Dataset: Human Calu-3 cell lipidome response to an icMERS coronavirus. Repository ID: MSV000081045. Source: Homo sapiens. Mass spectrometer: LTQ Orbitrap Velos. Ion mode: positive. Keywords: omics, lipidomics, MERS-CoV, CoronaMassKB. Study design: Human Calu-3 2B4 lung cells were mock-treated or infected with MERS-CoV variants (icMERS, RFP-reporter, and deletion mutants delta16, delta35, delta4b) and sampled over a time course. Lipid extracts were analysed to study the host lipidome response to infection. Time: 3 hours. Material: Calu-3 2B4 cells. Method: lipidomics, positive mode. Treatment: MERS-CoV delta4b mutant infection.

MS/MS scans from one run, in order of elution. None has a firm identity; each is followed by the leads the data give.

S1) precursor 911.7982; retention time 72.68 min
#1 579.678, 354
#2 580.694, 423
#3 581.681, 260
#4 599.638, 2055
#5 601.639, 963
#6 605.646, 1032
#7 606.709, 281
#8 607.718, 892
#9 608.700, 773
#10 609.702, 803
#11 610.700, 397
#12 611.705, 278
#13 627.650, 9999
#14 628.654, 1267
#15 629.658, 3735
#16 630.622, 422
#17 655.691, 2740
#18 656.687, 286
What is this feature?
Ion formula C57H108NaO6+; adduct and structure open. This scan alone may not settle the call.

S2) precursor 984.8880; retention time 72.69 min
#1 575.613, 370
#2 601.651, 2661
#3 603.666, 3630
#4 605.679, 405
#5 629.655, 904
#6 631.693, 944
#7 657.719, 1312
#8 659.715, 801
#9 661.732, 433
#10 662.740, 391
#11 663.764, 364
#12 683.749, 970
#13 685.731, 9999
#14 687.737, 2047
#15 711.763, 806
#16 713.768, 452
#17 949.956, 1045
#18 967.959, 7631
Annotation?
Ion formula probably C63H118NO6+. This scan alone may not settle the call.

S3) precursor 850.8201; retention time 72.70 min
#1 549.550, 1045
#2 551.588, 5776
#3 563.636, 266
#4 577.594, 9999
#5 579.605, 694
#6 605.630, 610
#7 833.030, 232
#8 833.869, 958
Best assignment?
Ion formula probably C54H108NO5+. This scan alone may not settle the call.

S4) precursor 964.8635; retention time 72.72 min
#1 577.522, 1580 C40H67NO+•
#2 597.483, 1578
#3 599.502, 1528 C39H67O4+
#4 603.534, 3353 C39H71O4+
#5 625.518, 4405 C41H69O4+
#6 626.519, 2043
#7 627.529, 1939
#8 631.568, 2462
#9 653.550, 3593 C43H73O4+
#10 657.579, 2130 C43H77O4+
#11 659.596, 8222 C43H79O4+
#12 660.598, 3775
#13 661.606, 1805
#14 679.566, 2883 C45H75O4+
#15 680.567, 1516
#16 681.579, 9999 C45H77O4+
#17 682.583, 4902
#18 707.592, 2704
Best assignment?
Ion formula probably C63H114NO5+. This scan alone may not settle the call. (p = 0.73)

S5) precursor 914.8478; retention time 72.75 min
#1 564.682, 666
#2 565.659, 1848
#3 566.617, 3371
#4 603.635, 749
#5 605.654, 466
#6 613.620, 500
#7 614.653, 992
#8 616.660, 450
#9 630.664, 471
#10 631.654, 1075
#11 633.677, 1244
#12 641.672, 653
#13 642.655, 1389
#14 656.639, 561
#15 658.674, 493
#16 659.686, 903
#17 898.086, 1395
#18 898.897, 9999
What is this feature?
Ion formula probably C59H112NO5+. This scan alone may not settle the call. Much of the strong signal is not assigned to this ion.

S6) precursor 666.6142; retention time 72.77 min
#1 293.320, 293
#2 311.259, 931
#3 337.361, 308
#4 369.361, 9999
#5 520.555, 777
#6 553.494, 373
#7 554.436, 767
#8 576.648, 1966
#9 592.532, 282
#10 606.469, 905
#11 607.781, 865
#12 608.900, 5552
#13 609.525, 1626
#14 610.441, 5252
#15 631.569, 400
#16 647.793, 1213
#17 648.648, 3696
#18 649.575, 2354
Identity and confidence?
Ion formula probably C45H80NO2+. This scan alone may not settle the call.

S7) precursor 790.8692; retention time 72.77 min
#1 282.316, 155
#2 294.315, 132
#3 296.331, 1028 C20H42N+
#4 297.334, 162
#5 478.535, 384 C33H68N+
#6 506.565, 393 C35H72N+
#7 520.582, 463 C36H74N+
#8 521.585, 144
#9 534.597, 6210 C37H76N+
#10 535.600, 2159
#11 538.592, 624 C36H76NO+
#12 539.595, 192
#13 562.628, 622 C39H80N+
#14 563.631, 211
#15 590.660, 200
#16 772.863, 1810 C54H110N+ loss of H2O
#17 773.867, 1037
#18 790.873, 9999 precursor
Best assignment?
Tentatively N,N-dioctadecyloctadecan-1-amine oxide, CCCCCCCCCCCCCCCCCC[N+]([O-])(CCCCCCCCCCCCCCCCCC)CCCCCCCCCCCCCCCCCC or a related isomer (C54H111NO, [M+H]+). (p = 0.60).
Candidates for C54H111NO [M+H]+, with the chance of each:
  N,N-dioctadecyloctadecan-1-amine oxide, CCCCCCCCCCCCCCCCCC[N+]([O-])(CCCCCCCCCCCCCCCCCC)CCCCCCCCCCCCCCCCCC (0.60)
  not listed (0.40)

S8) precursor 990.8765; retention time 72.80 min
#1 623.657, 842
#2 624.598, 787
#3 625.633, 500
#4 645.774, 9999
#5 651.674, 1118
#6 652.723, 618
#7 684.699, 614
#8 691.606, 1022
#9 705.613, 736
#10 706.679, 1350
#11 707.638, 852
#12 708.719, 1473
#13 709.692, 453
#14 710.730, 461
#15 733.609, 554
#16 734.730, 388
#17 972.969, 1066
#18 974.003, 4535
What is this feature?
Ion formula probably C65H116NO5+. This scan alone may not settle the call.

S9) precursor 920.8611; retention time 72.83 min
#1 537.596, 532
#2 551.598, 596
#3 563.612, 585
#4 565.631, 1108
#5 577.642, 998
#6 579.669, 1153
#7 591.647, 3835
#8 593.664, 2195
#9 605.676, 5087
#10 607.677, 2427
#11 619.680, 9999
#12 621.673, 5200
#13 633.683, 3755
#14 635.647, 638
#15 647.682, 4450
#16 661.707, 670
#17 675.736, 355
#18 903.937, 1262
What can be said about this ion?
Ion formula probably C58H114NO6+. This scan alone may not settle the call.

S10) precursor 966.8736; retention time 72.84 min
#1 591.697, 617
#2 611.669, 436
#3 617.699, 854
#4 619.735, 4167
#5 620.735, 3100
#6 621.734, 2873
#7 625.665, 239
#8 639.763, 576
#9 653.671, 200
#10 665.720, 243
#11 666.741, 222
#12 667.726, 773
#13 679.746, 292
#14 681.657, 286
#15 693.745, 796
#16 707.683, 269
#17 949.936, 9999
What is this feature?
Ion formula probably C63H114NO5+. What was isolated is the M+2 isotope of that ion.

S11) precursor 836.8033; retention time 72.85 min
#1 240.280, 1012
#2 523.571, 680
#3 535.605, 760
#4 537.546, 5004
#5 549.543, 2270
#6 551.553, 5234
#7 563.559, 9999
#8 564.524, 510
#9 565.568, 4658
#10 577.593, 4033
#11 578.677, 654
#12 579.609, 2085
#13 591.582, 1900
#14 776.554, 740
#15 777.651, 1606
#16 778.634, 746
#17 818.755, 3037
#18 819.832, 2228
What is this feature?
Ion formula probably C53H106NO5+.

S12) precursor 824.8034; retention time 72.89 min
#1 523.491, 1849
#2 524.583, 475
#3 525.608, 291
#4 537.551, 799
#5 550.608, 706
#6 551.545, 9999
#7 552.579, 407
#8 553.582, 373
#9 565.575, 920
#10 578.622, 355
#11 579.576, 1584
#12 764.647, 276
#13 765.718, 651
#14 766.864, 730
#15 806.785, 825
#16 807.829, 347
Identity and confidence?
Ion formula probably C52H106NO5+. This scan alone may not settle the call.

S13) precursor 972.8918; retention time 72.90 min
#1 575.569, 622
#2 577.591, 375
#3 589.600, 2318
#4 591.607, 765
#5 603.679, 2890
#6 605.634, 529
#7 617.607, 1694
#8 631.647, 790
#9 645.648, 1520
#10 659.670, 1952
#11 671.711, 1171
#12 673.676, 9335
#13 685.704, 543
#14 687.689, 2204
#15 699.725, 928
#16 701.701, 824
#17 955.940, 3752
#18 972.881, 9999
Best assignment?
Ion formula probably C62H118NO6+.

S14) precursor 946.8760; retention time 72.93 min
#1 549.591, 793
#2 563.628, 2474
#3 577.627, 3735 C40H81O+
#4 589.633, 915
#5 591.664, 2863
#6 603.651, 1030
#7 605.674, 2859
#8 617.693, 1855 C44H89+
#9 619.689, 2658
#10 631.710, 959 C45H91+
#11 633.688, 3403 C44H89O+
#12 645.709, 5063
#13 647.703, 9999 C45H91O+
#14 659.703, 1789 C46H91O+
#15 661.715, 2800
#16 673.722, 5361 C47H93O+
#17 675.714, 1115
#18 929.966, 3396
Which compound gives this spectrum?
Ion formula probably C60H116NO6+.

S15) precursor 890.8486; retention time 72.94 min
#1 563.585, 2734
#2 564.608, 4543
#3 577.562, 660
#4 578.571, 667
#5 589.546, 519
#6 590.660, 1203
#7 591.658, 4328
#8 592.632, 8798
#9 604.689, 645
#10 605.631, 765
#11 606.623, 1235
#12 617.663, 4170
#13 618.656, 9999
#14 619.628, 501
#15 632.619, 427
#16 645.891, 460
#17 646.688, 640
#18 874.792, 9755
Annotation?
Ion formula probably C57H112NO5+.

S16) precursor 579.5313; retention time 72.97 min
#1 93.070, 505 C7H9+
#2 95.085, 9999 C7H11+
#3 96.088, 679
#4 97.101, 3596 C7H13+
#5 107.085, 396
#6 109.101, 6650 C8H13+
#7 110.104, 593
#8 111.117, 1557 C8H15+
#9 121.101, 936 C9H13+
#10 123.117, 3293 C9H15+
#11 125.132, 335
#12 135.117, 875 C10H15+
#13 137.132, 1387 C10H17+
#14 149.132, 405 C11H17+
#15 151.148, 634 C11H19+
#16 239.237, 844 C16H31O+
#17 267.268, 373
#18 579.532, 3117 precursor
What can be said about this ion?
Ion formula probably C37H71O4+.

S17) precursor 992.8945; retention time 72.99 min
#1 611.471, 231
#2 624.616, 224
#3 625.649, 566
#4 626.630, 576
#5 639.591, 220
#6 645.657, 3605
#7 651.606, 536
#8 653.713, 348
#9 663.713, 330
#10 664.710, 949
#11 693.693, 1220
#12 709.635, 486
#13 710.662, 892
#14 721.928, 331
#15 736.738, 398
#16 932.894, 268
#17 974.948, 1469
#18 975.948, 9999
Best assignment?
Ion formula probably C65H118NO5+. This scan alone may not settle the call.

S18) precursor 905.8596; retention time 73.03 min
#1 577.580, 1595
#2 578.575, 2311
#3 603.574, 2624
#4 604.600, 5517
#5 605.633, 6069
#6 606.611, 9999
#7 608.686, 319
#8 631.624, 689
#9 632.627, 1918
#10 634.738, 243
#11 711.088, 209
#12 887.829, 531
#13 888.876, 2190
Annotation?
Ion formula probably C57H113N2O5+. This scan alone may not settle the call.

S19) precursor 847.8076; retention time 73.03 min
#1 95.085, 1339 C7H11+
#2 97.101, 5131 C7H13+
#3 103.075, 491 C5H11O2+
#4 109.101, 1095 C8H13+
#5 111.116, 3911 C8H15+
#6 121.101, 448 C9H13+
#7 123.117, 960 C9H15+
#8 125.132, 984 C9H17+
#9 184.073, 944
#10 201.185, 408 C12H25O2+
#11 229.216, 1881 C14H29O2+
#12 239.238, 480 C16H31O+
#13 257.247, 8061 C16H33O2+
#14 265.253, 569 C18H33O+
#15 285.279, 9999 C18H37O2+
#16 563.542, 843
#17 579.534, 1246 C37H71O4+
#18 591.569, 1634 C39H75O3+
Best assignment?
Ion formula probably C55H107O5+.

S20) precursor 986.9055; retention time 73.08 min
#1 577.672, 592
#2 603.663, 5395
#3 605.660, 626 C42H85O+
#4 631.705, 989
#5 659.749, 1280
#6 685.799, 589
#7 687.760, 9999
#8 713.729, 695
#9 969.973, 2428
What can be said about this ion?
Ion formula C63H120NO6+; adduct and structure open. This scan alone may not settle the call. (p = 0.91)

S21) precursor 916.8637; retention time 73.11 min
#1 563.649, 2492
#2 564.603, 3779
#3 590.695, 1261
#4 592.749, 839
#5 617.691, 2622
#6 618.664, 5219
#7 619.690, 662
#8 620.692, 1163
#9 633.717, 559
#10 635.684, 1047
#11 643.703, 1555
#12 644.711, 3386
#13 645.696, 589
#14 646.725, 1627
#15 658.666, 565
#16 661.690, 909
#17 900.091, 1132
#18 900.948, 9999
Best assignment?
Ion formula probably C59H114NO5+. This scan alone may not settle the call.

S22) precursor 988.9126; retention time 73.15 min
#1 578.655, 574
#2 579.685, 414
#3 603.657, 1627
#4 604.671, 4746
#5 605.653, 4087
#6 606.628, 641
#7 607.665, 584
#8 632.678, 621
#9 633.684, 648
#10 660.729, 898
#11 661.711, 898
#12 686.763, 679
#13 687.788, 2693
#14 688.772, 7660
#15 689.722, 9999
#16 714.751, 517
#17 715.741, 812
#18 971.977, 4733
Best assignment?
Ion formula probably C63H120NO6+. What was isolated is the M+2 isotope of that ion.

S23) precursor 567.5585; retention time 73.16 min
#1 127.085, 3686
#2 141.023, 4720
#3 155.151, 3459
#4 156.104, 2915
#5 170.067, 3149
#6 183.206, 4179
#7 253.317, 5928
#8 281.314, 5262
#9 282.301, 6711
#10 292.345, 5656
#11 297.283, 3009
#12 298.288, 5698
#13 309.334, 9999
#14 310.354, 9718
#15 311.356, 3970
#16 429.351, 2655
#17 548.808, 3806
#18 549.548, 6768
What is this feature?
Ion formula probably C39H71N2+. This scan alone may not settle the call.

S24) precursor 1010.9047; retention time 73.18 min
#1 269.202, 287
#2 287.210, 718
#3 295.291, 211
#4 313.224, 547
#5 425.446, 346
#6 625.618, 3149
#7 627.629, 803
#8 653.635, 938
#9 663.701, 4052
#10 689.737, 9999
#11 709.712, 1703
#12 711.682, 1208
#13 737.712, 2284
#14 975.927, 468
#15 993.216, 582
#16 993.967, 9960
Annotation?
Ion formula probably C65H120NO6+.

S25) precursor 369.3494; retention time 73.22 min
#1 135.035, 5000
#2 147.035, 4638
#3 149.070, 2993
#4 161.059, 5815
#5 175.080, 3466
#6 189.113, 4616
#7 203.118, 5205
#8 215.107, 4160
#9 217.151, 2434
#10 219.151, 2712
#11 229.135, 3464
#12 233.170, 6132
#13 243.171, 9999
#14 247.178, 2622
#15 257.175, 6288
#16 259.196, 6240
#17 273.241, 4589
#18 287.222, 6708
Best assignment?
Ion formula C27H45+; adduct and structure open. This scan alone may not settle the call. Much of the strong signal is not assigned to this ion.
